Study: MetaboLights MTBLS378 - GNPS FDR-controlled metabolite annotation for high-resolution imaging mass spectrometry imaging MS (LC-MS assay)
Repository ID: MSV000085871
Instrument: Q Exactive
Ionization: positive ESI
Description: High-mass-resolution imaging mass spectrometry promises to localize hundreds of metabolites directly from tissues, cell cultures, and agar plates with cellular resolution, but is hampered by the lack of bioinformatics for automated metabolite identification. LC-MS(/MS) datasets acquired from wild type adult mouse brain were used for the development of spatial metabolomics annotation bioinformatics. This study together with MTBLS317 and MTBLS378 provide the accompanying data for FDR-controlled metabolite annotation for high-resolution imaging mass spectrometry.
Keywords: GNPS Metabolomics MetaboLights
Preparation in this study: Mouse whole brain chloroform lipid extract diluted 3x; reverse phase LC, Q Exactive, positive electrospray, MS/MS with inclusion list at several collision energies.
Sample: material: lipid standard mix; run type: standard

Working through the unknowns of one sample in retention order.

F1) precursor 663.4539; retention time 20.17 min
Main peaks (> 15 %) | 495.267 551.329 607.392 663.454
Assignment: [M+H]+ of C42H63O4P, probably Tris(2,4-di-tert-butylphenyl)phosphate, CC(C)(C)c1ccc(OP(=O)(Oc2ccc(C(C)(C)C)cc2C(C)(C)C)Oc2ccc(C(C)(C)C)cc2C(C)(C)C)c(C(C)(C)C)c1. Class: Organic phosphoric acids and derivatives.
Possible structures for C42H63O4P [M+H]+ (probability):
78% Tris(2,4-di-tert-butylphenyl)phosphate, CC(C)(C)c1ccc(OP(=O)(Oc2ccc(C(C)(C)C)cc2C(C)(C)C)Oc2ccc(C(C)(C)C)cc2C(C)(C)C)c(C(C)(C)C)c1
22% other
Fragment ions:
495.267 C30H40O4P+ (C12H24 lost)
551.329 C34H48O4P+ (C8H16 lost)
607.392 C38H56O4P+ (C4H8 lost)
663.454 C42H64O4P+ precursor

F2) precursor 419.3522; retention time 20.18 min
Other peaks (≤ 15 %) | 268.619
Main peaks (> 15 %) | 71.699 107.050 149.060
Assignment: Ion C27H47O3+, likely [M+H]+ of C27H46O3; structure open.
Possible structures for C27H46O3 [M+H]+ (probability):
24% octadecyl 3-(4-hydroxyphenyl)propanoate, CCCCCCCCCCCCCCCCCCOC(=O)CCc1ccc(O)cc1
10% 21-(4-hydroxyphenyl)henicosanoic acid, O=C(O)CCCCCCCCCCCCCCCCCCCCc1ccc(O)cc1
9% 3-(4-hydroxyphenyl)propyl octadecanoate, CCCCCCCCCCCCCCCCCC(=O)OCCCc1ccc(O)cc1
5% methyl 2-(4-octadecoxyphenyl)acetate, CCCCCCCCCCCCCCCCCCOc1ccc(CC(=O)OC)cc1
3% CCCCCCCCCCCCCCCC(=O)OCc1ccc(OC(C)(C)C)cc1 (in silico)
49% other
Fragment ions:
107.050 C7H7O+
149.060 C9H9O2+

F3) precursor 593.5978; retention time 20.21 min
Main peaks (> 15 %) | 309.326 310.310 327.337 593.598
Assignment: [M+H]+ of C38H76N2O2; a weak lead is CCCCCCCCCCCCCCCCCC(=O)NCCNC(=O)CCCCCCCCCCCCCCCCC or something close to it.
Possible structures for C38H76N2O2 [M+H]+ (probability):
67% CCCCCCCCCCCCCCCCCC(=O)NCCNC(=O)CCCCCCCCCCCCCCCCC
33% other
Fragment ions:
309.326 C20H41N2+
310.310 C20H40NO+
327.337 C20H43N2O+
593.598 C38H77N2O2+ precursor

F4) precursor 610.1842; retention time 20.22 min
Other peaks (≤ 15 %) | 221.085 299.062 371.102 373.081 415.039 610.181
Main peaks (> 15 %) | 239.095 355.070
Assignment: Likely siloxane background ion.

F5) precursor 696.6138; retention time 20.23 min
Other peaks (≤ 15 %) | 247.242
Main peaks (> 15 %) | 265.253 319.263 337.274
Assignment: Best ion formula, uncertain: C42H82NO6+. A better scan would help confirm this.
Fragment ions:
247.242 C18H31+
265.253 C18H33O+
319.263 C21H35O2+
337.274 C21H37O3+

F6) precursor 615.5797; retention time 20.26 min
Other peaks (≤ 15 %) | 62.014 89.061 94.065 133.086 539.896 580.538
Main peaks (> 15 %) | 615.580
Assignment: The ion is C38H76N2NaO2+. This ion alone may not settle the call.

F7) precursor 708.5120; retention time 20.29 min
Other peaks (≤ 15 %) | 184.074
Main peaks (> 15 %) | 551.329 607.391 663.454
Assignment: Neutral losses: C2H7N to 663.454. Tentative formulas, best first: C44H71NO4P+ (score 0.14, explains 95%).

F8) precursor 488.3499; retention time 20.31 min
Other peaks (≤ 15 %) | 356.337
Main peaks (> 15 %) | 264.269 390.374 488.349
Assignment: A weak lead: CerP 26:1;O2, C26H52NO6P, [M+H-H2O]+.
Fragment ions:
264.269 C18H34N+
390.374 C26H48NO+ (H3PO4 lost)
488.349 C26H51NO5P+ precursor

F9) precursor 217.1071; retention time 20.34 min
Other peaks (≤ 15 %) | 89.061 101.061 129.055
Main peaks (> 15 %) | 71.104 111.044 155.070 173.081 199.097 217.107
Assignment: Ion C10H17O5+, likely [M+H]+ of C10H16O5; structure open. A better scan would help confirm this.
Possible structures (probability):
23% Lactone G (AA-DEG), O=C1CCCCC(=O)OCCOCCO1 as [M+H]+
4% bis(2-hydroxyethyl) hexanedioate, O=C(CCCCC(=O)OCCO)OCCO as [M+H-H2O]+
73% other
Fragment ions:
89.061 C4H9O2+ (C6H8O3 lost)
101.061 C5H9O2+ (C5H8O3 lost)
111.044 C6H7O2+ (C4H10O3 lost)
129.055 C6H9O3+ (C4H8O2 lost)
155.070 C8H11O3+ (C2H6O2 lost)
173.081 C8H13O4+ (C2H4O lost)
199.097 C10H15O4+ (H2O lost)
217.107 C10H17O5+ precursor

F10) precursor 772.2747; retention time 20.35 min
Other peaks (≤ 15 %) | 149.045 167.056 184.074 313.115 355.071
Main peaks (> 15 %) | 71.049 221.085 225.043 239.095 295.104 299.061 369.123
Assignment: Likely siloxane background ion.

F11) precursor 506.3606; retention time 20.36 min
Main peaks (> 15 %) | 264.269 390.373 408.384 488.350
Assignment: Probably CerP 26:1;O2, C26H52NO6P, as [M+H]+.
Fragment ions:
264.269 C18H34N+
408.384 C26H50NO2+ (H3PO4 lost)
488.350 C26H51NO5P+ (H2O lost)

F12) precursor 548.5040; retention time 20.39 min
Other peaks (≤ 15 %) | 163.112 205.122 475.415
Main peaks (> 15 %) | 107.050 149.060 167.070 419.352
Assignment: Likely Irganox 1076, CCCCCCCCCCCCCCCCCCOC(=O)CCc1cc(C(C)(C)C)c(O)c(C(C)(C)C)c1 or a close isomer (C35H62O3, [M+NH4]+).
Possible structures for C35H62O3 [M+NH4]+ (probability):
73% Irganox 1076, CCCCCCCCCCCCCCCCCCOC(=O)CCc1cc(C(C)(C)C)c(O)c(C(C)(C)C)c1
5% octadecyl 3-(2,3-ditert-butyl-4-hydroxyphenyl)propanoate, CCCCCCCCCCCCCCCCCCOC(=O)CCc1ccc(O)c(C(C)(C)C)c1C(C)(C)C
22% other
Fragment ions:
107.050 C7H7O+
149.060 C9H9O2+
163.112 C11H15O+
167.070 C9H11O3+
205.122 C13H17O2+
419.352 C27H47O3+ (C8H19N lost)
475.415 C31H55O3+ (C4H11N lost)

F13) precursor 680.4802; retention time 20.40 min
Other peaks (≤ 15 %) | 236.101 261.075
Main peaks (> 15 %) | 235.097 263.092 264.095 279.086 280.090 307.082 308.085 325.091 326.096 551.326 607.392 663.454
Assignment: Best ion formula, uncertain: C42H67NO4P+. A better scan would help confirm this.
Fragment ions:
326.096 C18H17NO3P+
607.392 C38H56O4P+ (C4H11N lost)
663.454 C42H64O4P+ (NH3 lost)

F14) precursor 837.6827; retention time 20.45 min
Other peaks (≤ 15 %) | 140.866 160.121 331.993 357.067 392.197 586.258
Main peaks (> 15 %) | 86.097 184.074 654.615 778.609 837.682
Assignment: Neutral losses: C3H9N to 778.609. Fragments with one fitting formula: 86.097 C5H12N+.

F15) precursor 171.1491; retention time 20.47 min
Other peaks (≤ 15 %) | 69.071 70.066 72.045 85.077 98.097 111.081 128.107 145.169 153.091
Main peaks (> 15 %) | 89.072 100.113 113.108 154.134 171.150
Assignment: Ion C9H19N2O+, likely [M+H]+ of C9H18N2O; structure open.
Fragment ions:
69.071 C5H9+ (C4H10N2O lost)
70.066 C4H8N+ (C5H11NO lost)
72.045 C3H6NO+ (C6H13N lost)
85.077 C4H9N2+ (C5H10O lost)
89.072 C3H9N2O+ (C6H10 lost)
98.097 C6H12N+ (C3H7NO lost)
100.113 C6H14N+ (C3H5NO lost)
111.081 C7H11O+ (C2H8N2 lost)
113.108 C6H13N2+ (C3H6O lost)
128.107 C7H14NO+ (C2H5N lost)
171.150 C9H19N2O+ precursor

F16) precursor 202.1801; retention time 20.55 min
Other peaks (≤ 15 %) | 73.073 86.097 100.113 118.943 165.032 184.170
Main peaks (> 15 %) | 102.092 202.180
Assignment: The ion is C11H24NO2+.
Possible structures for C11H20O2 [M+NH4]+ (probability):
27% Cyclohexyl isovalerate, CC(C)CC(=O)OC1CCCCC1
73% other
Fragment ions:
86.097 C5H12N+ (C6H12O2 lost)
100.113 C6H14N+ (C5H10O2 lost)
102.092 C5H12NO+ (C6H12O lost)
184.170 C11H22NO+ (H2O lost)
202.180 C11H24NO2+ precursor

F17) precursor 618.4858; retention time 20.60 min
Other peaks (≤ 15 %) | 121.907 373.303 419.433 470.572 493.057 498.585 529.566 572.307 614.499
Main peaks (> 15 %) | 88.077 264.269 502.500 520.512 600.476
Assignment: Probably CerP 34:1;O2, C34H68NO6P, as [M+H]+. A better scan would help confirm this.
Fragment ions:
88.077 C4H10NO+
264.269 C18H34N+
600.476 C34H67NO5P+ (H2O lost)

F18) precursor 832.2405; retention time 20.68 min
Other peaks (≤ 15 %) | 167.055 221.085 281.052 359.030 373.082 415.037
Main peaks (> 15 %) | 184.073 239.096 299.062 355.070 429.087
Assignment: Likely siloxane background ion.

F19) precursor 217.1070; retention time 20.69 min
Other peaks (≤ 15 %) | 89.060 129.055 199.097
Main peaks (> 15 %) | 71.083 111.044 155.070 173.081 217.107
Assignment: [M+H]+ of C10H16O5; best candidate, uncertain: Lactone G (AA-DEG), O=C1CCCCC(=O)OCCOCCO1. A better scan would help confirm this.
Possible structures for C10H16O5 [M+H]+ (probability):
58% Lactone G (AA-DEG), O=C1CCCCC(=O)OCCOCCO1
42% other
Fragment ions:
89.060 C4H9O2+ (C6H8O3 lost)
111.044 C6H7O2+ (C4H10O3 lost)
129.055 C6H9O3+ (C4H8O2 lost)
155.070 C8H11O3+ (C2H6O2 lost)
173.081 C8H13O4+ (C2H4O lost)
199.097 C10H15O4+ (H2O lost)
217.107 C10H17O5+ precursor

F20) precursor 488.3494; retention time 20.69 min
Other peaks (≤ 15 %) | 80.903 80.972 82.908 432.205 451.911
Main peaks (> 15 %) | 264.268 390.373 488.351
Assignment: A weak lead: CerP 26:1;O2, C26H52NO6P, [M+H-H2O]+.
Fragment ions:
264.268 C18H34N+
390.373 C26H48NO+ (H3PO4 lost)
488.351 C26H51NO5P+ precursor

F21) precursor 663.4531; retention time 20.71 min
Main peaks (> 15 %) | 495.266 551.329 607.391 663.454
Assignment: [M+H]+ of C42H63O4P, probably Tris(2,4-di-tert-butylphenyl)phosphate, CC(C)(C)c1ccc(OP(=O)(Oc2ccc(C(C)(C)C)cc2C(C)(C)C)Oc2ccc(C(C)(C)C)cc2C(C)(C)C)c(C(C)(C)C)c1. Class: Organic phosphoric acids and derivatives.
Possible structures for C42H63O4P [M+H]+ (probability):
78% Tris(2,4-di-tert-butylphenyl)phosphate, CC(C)(C)c1ccc(OP(=O)(Oc2ccc(C(C)(C)C)cc2C(C)(C)C)Oc2ccc(C(C)(C)C)cc2C(C)(C)C)c(C(C)(C)C)c1
22% other
Fragment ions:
495.266 C30H40O4P+ (C12H24 lost)
551.329 C34H48O4P+ (C8H16 lost)
607.391 C38H56O4P+ (C4H8 lost)
663.454 C42H64O4P+ precursor

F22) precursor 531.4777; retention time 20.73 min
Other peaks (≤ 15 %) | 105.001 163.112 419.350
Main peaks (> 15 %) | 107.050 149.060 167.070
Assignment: Likely Irganox 1076, CCCCCCCCCCCCCCCCCCOC(=O)CCc1cc(C(C)(C)C)c(O)c(C(C)(C)C)c1 or a close isomer (C35H62O3, [M+H]+).
Possible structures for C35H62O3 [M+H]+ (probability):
76% Irganox 1076, CCCCCCCCCCCCCCCCCCOC(=O)CCc1cc(C(C)(C)C)c(O)c(C(C)(C)C)c1
4% octadecyl 3-[3,5-di(butan-2-yl)-4-hydroxyphenyl]propanoate, CCCCCCCCCCCCCCCCCCOC(=O)CCc1cc(C(C)CC)c(O)c(C(C)CC)c1
20% other
Fragment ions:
107.050 C7H7O+
149.060 C9H9O2+
163.112 C11H15O+
167.070 C9H11O3+

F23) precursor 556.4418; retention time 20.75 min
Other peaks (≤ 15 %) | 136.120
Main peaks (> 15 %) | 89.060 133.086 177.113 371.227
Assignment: Likely Octaethylene glycol monododecyl ether, CCCCCCCCCCCCOCCOCCOCCOCCOCCOCCOCCOCCO or a close isomer (C28H58O9, [M+NH4]+).
Possible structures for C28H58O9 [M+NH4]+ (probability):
75% Octaethylene glycol monododecyl ether, CCCCCCCCCCCCOCCOCCOCCOCCOCCOCCOCCOCCO
25% other
Fragment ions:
89.060 C4H9O2+
133.086 C6H13O3+
177.113 C8H17O4+
371.227 C16H35O9+ (C12H27N lost)

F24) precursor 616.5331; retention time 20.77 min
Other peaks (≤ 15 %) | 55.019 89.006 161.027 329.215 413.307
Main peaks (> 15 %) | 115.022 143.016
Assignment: Ion C36H74NO4S+, likely [M+NH4]+ of C36H70O4S; structure open.
Possible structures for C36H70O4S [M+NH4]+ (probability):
42% dodecyl 3-(3-octadecoxy-3-oxopropyl)sulfanylpropanoate, CCCCCCCCCCCCCCCCCCOC(=O)CCSCCC(=O)OCCCCCCCCCCCC
4% CCCCCCCCCCCCCCCCOC(=O)CCSCCC(=O)OCCCCCCCCCCCCCC (in silico)
54% other
Fragment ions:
55.019 C3H3O+
89.006 C3H5OS+
115.022 C5H7OS+
143.016 C6H7O2S+
161.027 C6H9O3S+
329.215 C18H33O3S+

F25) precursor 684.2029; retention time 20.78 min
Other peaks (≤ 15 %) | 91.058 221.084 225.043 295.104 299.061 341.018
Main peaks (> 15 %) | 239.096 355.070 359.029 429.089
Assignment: Likely siloxane background ion.

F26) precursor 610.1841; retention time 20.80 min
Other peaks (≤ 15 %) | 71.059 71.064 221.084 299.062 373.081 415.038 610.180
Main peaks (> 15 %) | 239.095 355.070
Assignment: Likely siloxane background ion.

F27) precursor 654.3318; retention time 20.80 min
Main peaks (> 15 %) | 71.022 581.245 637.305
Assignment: [M+NH4]+ of C33H50O8P2; best candidate, uncertain: CC(C)(C)c1ccc(OP2(=O)OCC3(CO2)COP(=O)(Oc2ccc(C(C)(C)C)cc2C(C)(C)C)OC3)c(C(C)(C)C)c1. A better scan would help confirm this.
Possible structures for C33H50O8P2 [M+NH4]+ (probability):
58% CC(C)(C)c1ccc(OP2(=O)OCC3(CO2)COP(=O)(Oc2ccc(C(C)(C)C)cc2C(C)(C)C)OC3)c(C(C)(C)C)c1
42% other
Fragment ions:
581.245 C29H43O8P2+ (C4H11N lost)
637.305 C33H51O8P2+ (NH3 lost)

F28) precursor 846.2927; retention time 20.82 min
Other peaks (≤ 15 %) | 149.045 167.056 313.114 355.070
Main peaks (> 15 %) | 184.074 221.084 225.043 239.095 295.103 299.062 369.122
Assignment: Likely siloxane background ion. A better scan would help confirm this.

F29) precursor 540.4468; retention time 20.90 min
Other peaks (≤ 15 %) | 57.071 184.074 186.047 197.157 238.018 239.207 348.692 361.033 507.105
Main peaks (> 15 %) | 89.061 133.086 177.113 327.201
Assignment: [M+NH4]+ of C28H58O8; a weak lead is CCCCCCCCCCCCCCOCCOCCOCCOCCOCCOCCOCCO or something close to it.
Possible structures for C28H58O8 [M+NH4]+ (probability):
58% CCCCCCCCCCCCCCOCCOCCOCCOCCOCCOCCOCCO
42% other
Fragment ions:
57.071 C4H9+
327.201 C14H31O8+
